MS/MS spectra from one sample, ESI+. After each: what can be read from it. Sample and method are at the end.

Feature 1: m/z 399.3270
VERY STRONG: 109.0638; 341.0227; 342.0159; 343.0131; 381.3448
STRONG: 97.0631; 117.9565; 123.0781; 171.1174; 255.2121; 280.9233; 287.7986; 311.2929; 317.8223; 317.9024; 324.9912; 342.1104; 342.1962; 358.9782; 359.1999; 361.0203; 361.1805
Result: Best ion formula, uncertain: C27H43O2+. It comes off at 5.6 min.

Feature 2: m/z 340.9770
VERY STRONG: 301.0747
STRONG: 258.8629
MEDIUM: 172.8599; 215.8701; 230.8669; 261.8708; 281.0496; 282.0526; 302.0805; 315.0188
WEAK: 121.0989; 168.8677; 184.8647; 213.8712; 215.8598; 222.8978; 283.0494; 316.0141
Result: Likely inorganic or metal-containing ion. A better scan would help confirm this. It comes off at 5.5 min.

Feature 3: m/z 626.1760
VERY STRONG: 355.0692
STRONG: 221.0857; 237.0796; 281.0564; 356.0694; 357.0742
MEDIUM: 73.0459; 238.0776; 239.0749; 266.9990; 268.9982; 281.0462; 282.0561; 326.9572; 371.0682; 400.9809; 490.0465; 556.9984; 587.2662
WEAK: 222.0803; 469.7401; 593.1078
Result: Likely siloxane background ion. It comes off at 5.7 min.

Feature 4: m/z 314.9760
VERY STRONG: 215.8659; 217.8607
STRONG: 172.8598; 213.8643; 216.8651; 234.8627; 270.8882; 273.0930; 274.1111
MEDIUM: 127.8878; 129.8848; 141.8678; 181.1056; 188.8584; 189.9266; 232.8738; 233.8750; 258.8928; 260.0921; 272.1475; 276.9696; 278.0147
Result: Likely inorganic or metal-containing ion. It comes off at 5.5 min.

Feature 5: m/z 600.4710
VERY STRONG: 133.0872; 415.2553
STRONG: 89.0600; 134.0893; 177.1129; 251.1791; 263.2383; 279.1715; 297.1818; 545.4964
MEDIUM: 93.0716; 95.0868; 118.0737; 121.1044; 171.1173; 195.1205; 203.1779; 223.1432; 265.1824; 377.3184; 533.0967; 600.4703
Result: Composition C30H66NO10+; not identified further. It comes off at 5.7 min.

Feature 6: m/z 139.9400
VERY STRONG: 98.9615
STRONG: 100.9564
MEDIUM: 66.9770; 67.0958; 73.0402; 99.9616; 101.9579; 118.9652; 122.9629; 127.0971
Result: Likely inorganic or metal-containing ion. It comes off at 5.6 min.

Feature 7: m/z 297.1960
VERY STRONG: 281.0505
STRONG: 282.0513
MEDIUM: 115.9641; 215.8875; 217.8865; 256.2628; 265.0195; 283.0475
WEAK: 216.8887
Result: Likely siloxane background ion. It comes off at 5.6 min.

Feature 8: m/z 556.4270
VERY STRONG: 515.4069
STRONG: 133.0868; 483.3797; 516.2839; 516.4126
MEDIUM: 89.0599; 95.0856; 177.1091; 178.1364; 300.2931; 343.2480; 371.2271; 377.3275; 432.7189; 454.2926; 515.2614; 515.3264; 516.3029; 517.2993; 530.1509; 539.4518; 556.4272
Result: Not annotated. It comes off at 5.8 min.

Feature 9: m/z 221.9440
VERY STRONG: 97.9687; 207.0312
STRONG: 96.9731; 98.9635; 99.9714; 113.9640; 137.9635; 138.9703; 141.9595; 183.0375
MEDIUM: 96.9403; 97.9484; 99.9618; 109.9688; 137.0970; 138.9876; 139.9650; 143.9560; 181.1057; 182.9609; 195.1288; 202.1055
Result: Likely inorganic or metal-containing ion. It comes off at 5.5 min.

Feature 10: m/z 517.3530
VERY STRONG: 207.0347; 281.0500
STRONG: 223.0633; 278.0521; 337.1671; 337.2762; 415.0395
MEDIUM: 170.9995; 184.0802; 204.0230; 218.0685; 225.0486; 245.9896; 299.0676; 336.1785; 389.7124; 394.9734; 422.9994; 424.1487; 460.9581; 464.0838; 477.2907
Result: Best ion formula, uncertain: C29H50NaO6+. This ion alone may not settle the call. It comes off at 5.8 min.

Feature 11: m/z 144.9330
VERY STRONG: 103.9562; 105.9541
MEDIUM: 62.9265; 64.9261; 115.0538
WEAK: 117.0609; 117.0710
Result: Likely inorganic or metal-containing ion. It comes off at 5.6 min.

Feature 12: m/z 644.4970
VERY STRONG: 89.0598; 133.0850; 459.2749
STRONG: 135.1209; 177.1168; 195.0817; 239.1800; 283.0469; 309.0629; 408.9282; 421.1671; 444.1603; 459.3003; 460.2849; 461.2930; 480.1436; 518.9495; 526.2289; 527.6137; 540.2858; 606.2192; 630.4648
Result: C32H70NO11+; most likely C32H66O11 as [M+NH4]+. No structure assigned. It comes off at 5.7 min.

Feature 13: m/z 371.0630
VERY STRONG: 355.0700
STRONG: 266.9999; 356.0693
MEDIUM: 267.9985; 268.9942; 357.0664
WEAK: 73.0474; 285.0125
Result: Likely siloxane background ion. It comes off at 5.5 min.

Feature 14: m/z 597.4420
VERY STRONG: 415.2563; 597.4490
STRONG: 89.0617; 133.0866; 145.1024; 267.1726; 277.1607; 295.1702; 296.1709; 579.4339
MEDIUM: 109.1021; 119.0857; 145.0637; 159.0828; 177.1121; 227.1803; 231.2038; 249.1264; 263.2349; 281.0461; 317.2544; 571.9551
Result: Unknown. It comes off at 5.7 min.

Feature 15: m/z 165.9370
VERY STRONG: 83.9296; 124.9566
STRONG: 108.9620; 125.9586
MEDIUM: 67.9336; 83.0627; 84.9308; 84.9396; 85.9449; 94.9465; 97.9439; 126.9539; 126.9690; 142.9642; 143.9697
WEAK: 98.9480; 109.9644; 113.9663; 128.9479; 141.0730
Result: Likely inorganic or metal-containing ion. It comes off at 5.7 min.

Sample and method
Acquired on: Xevo TQ MS
Run type: blank
Data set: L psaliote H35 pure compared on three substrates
